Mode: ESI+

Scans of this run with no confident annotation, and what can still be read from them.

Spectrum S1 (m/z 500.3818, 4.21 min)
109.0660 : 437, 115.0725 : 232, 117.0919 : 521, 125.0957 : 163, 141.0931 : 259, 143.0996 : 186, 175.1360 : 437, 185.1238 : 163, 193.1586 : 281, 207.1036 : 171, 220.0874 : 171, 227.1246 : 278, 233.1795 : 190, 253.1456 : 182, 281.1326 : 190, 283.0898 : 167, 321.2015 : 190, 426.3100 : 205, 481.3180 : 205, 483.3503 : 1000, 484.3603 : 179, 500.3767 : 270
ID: Ion formula probably C24H54NO9+. This scan alone may not settle the call.

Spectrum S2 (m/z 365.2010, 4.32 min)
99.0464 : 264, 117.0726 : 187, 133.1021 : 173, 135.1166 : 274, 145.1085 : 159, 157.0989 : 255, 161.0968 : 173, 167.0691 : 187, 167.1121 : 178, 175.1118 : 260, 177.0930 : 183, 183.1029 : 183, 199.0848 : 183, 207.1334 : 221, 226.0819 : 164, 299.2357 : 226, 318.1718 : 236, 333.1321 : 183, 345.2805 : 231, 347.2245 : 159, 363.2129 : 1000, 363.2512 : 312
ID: Small ions: 145.1085 C5H13N4O+, 135.1166 C10H15+.

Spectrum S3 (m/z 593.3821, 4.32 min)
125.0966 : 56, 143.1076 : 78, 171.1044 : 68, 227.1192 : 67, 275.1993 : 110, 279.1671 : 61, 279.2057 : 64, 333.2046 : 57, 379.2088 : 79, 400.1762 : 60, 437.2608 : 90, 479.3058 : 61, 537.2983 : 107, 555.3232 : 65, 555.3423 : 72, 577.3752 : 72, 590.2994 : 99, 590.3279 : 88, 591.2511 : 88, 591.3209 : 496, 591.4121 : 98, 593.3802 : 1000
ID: Small ions: 143.1076 C8H15O2+, 125.0966 C8H13O+.
